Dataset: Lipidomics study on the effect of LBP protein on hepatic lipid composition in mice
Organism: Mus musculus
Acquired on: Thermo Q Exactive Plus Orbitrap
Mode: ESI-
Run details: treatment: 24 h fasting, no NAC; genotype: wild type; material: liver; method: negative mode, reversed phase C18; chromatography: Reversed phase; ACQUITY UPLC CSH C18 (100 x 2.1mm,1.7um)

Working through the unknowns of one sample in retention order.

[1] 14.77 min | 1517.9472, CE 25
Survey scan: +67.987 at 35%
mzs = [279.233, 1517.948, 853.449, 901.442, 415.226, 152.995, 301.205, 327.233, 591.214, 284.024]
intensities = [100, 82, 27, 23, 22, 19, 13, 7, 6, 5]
ann = ["C18H31O2-", "precursor", "", "", "", "", "", "C22H31O2-", "", ""]
Annotation: Likely the lipid CL 76:12 (C85H142O17P2, [M+Na-2H]-). This ion alone may not settle the call.

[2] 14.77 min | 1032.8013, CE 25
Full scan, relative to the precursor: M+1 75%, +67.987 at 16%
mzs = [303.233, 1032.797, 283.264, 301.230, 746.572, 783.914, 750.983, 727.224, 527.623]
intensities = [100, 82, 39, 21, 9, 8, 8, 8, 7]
ann = ["C20H31O2-", "precursor", "C18H35O2-", "", "C41H81NO8P-", "", "", "", ""]
Annotation: Likely formula C61H112NO9P ([M-H]-, ion C61H111NO9P-).
Candidates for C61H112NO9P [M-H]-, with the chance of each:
- 0.30 CCC=CCC=CCC=CCC=CCCCCCCC(=O)OC(COC(=O)CCCCCCCCCCCCCCCCC)COP(=O)(O)OCCNC(=O)CCCCCCCCCCCCCCCCC
- 0.05 CCC=CCC=CCC=CCC=CCCCCCCC(=O)OC(COC(=O)CCCCCCCCCCCCCCCCCCC)COP(=O)(O)OCCNC(=O)CCCCCCCCCCCCCCC
- 0.65 none of these

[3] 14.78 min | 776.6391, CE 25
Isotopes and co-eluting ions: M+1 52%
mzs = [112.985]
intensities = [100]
ann = ["C2F3O2-"]
Annotation: Likely the lipid Cer 43:1;O2 (C43H85NO3, [M+CF3COO]-). This ion alone may not settle the call.
